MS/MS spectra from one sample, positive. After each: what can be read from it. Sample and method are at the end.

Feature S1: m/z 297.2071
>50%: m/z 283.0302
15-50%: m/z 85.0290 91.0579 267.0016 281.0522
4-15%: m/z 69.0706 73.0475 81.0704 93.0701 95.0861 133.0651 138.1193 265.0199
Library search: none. No formula scored well. Fragments with one fitting formula: 95.0861 C7H11+, 93.0701 C7H9+, 85.0290 C4H5O2+, 81.0704 C6H9+, 69.0706 C5H9+. RT 13.7 min.

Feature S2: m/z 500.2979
>50%: m/z 328.2635
15-50%: m/z 67.0549 79.0548 81.0706 91.0548 93.0704 95.0859 98.0605 184.0736
4-15%: m/z 55.0552 69.0707 83.0861 86.0972 98.9846 105.0704 107.0860 109.1016 117.0704 119.0859 121.1018 131.0858 133.1016 145.1018 152.1072 159.1174
<4%: m/z 135.1172 138.0916 147.1174
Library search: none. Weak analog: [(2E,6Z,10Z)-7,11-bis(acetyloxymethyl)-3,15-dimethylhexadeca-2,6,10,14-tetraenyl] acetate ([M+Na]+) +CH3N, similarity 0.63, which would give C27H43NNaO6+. Formula candidates: C27H43NNaO6+ 0.13. Fragments with one fitting formula: 152.1072 C9H14NO+, 145.1018 C11H13+, 133.1016 C10H13+, 131.0858 C10H11+, 121.1018 C9H13+, 119.0859 C9H11+, 117.0704 C9H9+, 109.1016 C8H13+, 107.0860 C8H11+, 105.0704 C8H9+, 98.0605 C5H8NO+, 95.0859 C7H11+, 93.0704 C7H9+, 91.0548 C7H7+, 86.0972 C5H12N+, 81.0706 C6H9+, 79.0548 C6H7+, 69.0707 C5H9+, 67.0549 C5H7+. RT 13.9 min.

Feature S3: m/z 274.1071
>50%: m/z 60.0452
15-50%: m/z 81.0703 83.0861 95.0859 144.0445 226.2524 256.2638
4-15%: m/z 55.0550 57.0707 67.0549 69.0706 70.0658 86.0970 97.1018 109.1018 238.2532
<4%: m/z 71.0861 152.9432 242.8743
Ion formula probably C15H16NO4+. RT 13.9 min.
Fragment ions: 55.0550 C4H7+; 57.0707 C4H9+; 60.0452 C2H6NO+; 67.0549 C5H7+; 69.0706 C5H9+; 70.0658 C4H8N+; 81.0703 C6H9+; 83.0861 C6H11+; 95.0859 C7H11+; 144.0445 C9H6NO+

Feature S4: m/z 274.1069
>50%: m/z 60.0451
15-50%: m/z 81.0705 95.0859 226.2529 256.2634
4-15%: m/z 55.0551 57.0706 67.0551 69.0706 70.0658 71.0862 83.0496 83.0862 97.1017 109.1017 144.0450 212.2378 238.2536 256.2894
Ion formula probably C15H16NO4+. A better scan would help confirm this. RT 13.9 min.
Fragment ions: 55.0551 C4H7+; 57.0706 C4H9+; 60.0451 C2H6NO+; 67.0551 C5H7+; 69.0706 C5H9+; 70.0658 C4H8N+; 71.0862 C5H11+; 81.0705 C6H9+; 83.0496 C5H7O+; 83.0862 C6H11+; 95.0859 C7H11+; 144.0450 C9H6NO+

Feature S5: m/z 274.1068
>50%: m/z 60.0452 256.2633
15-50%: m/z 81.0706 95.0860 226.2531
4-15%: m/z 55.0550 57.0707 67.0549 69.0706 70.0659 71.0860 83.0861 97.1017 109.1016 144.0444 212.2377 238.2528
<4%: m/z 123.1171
Ion formula probably C15H16NO4+. A better scan would help confirm this. RT 13.9 min.
Fragment ions: 55.0550 C4H7+; 57.0707 C4H9+; 60.0452 C2H6NO+; 67.0549 C5H7+; 69.0706 C5H9+; 70.0659 C4H8N+; 71.0860 C5H11+; 81.0706 C6H9+; 83.0861 C6H11+; 95.0860 C7H11+; 144.0444 C9H6NO+

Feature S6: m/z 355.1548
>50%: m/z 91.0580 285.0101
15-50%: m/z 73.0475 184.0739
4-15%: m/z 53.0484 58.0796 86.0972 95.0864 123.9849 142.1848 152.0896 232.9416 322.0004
Likely siloxane background ion. RT 13.5 min.

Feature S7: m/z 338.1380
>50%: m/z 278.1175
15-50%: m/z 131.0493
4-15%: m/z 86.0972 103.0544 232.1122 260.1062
Ion formula probably C20H20NO4+. RT 13.6 min.
Fragment ions: 86.0972 C5H12N+; 103.0544 C8H7+; 131.0493 C9H7O+; 232.1122 C17H14N+; 278.1175 C18H16NO2+

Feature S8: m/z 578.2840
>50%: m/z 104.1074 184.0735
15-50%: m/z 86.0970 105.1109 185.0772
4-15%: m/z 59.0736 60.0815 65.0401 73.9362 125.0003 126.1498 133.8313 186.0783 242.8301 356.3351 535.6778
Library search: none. No formula scored well. Fragments with one fitting formula: 104.1074 C5H14NO+, 86.0970 C5H12N+, 60.0815 C3H10N+. RT 13.4 min.

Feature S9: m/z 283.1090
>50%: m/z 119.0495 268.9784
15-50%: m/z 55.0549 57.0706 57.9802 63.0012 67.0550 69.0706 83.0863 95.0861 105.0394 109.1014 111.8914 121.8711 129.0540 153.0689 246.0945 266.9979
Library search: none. No formula scored well. Fragments with one fitting formula: 109.1014 C8H13+, 95.0861 C7H11+, 83.0863 C6H11+, 69.0706 C5H9+, 67.0550 C5H7+, 57.0706 C4H9+, 55.0549 C4H7+. RT 13.8 min.

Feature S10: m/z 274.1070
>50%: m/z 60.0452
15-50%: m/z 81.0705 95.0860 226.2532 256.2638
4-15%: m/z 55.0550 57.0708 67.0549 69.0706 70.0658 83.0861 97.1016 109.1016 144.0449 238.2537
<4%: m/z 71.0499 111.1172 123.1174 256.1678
Ion formula probably C15H16NO4+. A better scan would help confirm this. RT 13.9 min.
Fragment ions: 55.0550 C4H7+; 57.0708 C4H9+; 60.0452 C2H6NO+; 67.0549 C5H7+; 69.0706 C5H9+; 70.0658 C4H8N+; 81.0705 C6H9+; 83.0861 C6H11+; 95.0860 C7H11+; 144.0449 C9H6NO+

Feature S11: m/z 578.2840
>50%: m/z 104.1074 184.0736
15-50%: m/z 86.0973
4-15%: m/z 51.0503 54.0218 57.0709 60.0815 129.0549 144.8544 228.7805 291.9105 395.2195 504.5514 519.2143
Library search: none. No formula scored well. Fragments with one fitting formula: 129.0549 C6H9O3+, 104.1074 C5H14NO+, 86.0973 C5H12N+, 60.0815 C3H10N+. RT 13.7 min.

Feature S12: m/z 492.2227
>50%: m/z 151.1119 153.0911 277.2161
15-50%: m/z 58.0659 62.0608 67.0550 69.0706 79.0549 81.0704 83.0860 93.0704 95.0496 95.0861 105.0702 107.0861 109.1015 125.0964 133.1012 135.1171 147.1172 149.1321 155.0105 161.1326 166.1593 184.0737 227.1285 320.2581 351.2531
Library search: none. Formula candidates: C25H34NO9+ 0.83. Under C25H34NO9+: fragments: 277.2161 C18H29O2+, 227.1285 C12H19O4+, 166.1593 C11H20N+, 161.1326 C12H17+, 153.0911 C9H13O2+, 151.1119 C10H15O+, 149.1321 C11H17+, 147.1172 C11H15+, 135.1171 C10H15+, 133.1012 C10H13+, 125.0964 C8H13O+, 109.1015 C8H13+, 107.0861 C8H11+, 105.0702 C8H9+, 95.0861 C7H11+, 95.0496 C6H7O+, 93.0704 C7H9+, 83.0860 C6H11+, 81.0704 C6H9+, 79.0549 C6H7+, 69.0706 C5H9+, 67.0550 C5H7+. RT 13.5 min.

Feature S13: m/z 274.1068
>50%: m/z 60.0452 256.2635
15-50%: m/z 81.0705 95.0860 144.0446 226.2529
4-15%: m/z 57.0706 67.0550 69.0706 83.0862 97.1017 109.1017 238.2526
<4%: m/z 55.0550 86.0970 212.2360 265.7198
Ion formula probably C15H16NO4+. A better scan would help confirm this. RT 13.9 min.
Fragment ions: 57.0706 C4H9+; 60.0452 C2H6NO+; 67.0550 C5H7+; 69.0706 C5H9+; 81.0705 C6H9+; 83.0862 C6H11+; 95.0860 C7H11+; 144.0446 C9H6NO+

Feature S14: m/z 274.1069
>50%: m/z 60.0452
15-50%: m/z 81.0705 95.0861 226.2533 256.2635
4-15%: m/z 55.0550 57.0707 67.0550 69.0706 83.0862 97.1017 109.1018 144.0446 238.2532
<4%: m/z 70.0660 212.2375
Ion formula probably C15H16NO4+. A better scan would help confirm this. RT 13.9 min.
Fragment ions: 55.0550 C4H7+; 57.0707 C4H9+; 60.0452 C2H6NO+; 67.0550 C5H7+; 69.0706 C5H9+; 81.0705 C6H9+; 83.0862 C6H11+; 95.0861 C7H11+; 144.0446 C9H6NO+

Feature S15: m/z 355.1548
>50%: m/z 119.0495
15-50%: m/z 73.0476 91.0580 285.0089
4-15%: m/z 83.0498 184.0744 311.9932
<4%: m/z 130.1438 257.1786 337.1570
Likely siloxane background ion. A better scan would help confirm this. RT 13.3 min.

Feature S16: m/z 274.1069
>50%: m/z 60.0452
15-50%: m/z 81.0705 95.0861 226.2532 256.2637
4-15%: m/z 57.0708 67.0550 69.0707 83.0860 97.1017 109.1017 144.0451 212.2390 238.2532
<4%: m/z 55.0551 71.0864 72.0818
Ion formula probably C15H16NO4+. A better scan would help confirm this. RT 13.9 min.
Fragment ions: 57.0708 C4H9+; 60.0452 C2H6NO+; 67.0550 C5H7+; 69.0707 C5H9+; 81.0705 C6H9+; 83.0860 C6H11+; 95.0861 C7H11+; 144.0451 C9H6NO+

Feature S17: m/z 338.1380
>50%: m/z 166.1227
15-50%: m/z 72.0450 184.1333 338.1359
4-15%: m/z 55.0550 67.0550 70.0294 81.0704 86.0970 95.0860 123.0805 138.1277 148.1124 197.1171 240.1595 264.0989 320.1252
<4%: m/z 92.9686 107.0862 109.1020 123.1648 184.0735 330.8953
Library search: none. Formula candidates: C20H20NO4+ 0.73; C12H24N3O6S+ 0.10. Under C20H20NO4+: fragments: 148.1124 C10H14N+, 123.0805 C8H11O+, 95.0860 C7H11+, 86.0970 C5H12N+, 81.0704 C6H9+, 72.0450 C3H6NO+, 70.0294 C3H4NO+, 67.0550 C5H7+, 55.0550 C4H7+. RT 13.3 min.

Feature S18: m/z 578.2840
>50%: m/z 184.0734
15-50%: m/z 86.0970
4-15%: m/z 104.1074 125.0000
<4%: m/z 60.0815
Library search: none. Formula candidates: C30H41N3NaO7+ 0.09. Fragments with one fitting formula: 104.1074 C5H14NO+, 86.0970 C5H12N+. RT 13.5 min.

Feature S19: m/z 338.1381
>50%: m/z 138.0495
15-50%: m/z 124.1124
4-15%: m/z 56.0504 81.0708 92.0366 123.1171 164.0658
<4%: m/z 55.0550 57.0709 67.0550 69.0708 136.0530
Ion formula probably C20H20NO4+. A better scan would help confirm this. Some main peaks are unassigned, so the spectrum may be mixed. RT 13.4 min.

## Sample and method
Sample origin: Caenorhabditis elegans
Instrument: Q Exactive HF
Preparation in this study: Methanol extraction of lyophilized worm pellets or spent medium; Vanquish UHPLC, Hypersil GOLD C18, water-acetonitrile with 0.1% formic acid; Q Exactive HF, positive mode, MS2 acquisition.
This injection: genotype: wild type (N2); material: worm body (endo-metabolome); method: MS2 acquisition: prm
Data set: Modular metabolite assembly in C. elegans depends on carboxylesterases and formation of lysosome-related organelles
